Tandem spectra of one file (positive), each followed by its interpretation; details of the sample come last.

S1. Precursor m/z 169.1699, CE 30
peaks = [(57.071,19,"C4H9+"),(86.097,100,"C5H12N+"),(92.050,23),(93.057,15),(103.880,16),(115.982,23),(164.962,26),(169.170,34,"C10H21N2+ precursor")]
Call: Likely formula C10H20N2 ([M+H]+, ion C10H21N2+). Confidence 0.75. tR 13.7 min.

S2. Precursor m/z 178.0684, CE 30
peaks = [(56.026,1),(64.022,1,"CH6NS+"),(94.923,1),(95.094,2),(121.051,2),(136.021,6,"C7H6NS+"),(153.161,2),(162.037,2,"C9H8NS+"),(163.045,22,"C9H9NS+•"),(164.968,3),(178.069,100,"C10H12NS+ precursor")]
Call: Ion formula C10H12NS+; adduct and structure open. A better scan would help confirm this. Confidence 0.97. tR 13.7 min.
Structure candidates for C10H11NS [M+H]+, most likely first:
  2-propan-2-yl-1,3-benzothiazole, CC(C)c1nc2ccccc2s1, p=7%
  2-propan-2-ylthieno[2,3-b]pyridine, CC(C)c1cc2cccnc2s1, p=3%
  not listed, p=90%

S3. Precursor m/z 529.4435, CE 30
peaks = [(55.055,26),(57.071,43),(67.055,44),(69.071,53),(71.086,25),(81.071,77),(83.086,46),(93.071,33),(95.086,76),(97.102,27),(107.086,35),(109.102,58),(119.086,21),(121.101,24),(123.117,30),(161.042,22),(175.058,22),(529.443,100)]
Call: By mass alone: 123.117 C9H15+, 121.101 C9H13+, 119.086 C9H11+, 109.102 C8H13+, 107.086 C8H11+, 97.102 C7H13+, 95.086 C7H11+, 93.071 C7H9+, 83.086 C6H11+, 81.071 C6H9+, 71.086 C5H11+, 69.071 C5H9+, 67.055 C5H7+, 57.071 C4H9+, 55.055 C4H7+. No confident formula. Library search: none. tR 13.7 min.

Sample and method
Organism or sample type: Homo sapiens
Mass spectrometer: Thermo Q Exactive Orbitrap
Strain: T24 bladder cancer cell line
Material: cultured cells
Treatment: normoxia (control)
Time: 24 h
Method: positive mode, reversed phase
This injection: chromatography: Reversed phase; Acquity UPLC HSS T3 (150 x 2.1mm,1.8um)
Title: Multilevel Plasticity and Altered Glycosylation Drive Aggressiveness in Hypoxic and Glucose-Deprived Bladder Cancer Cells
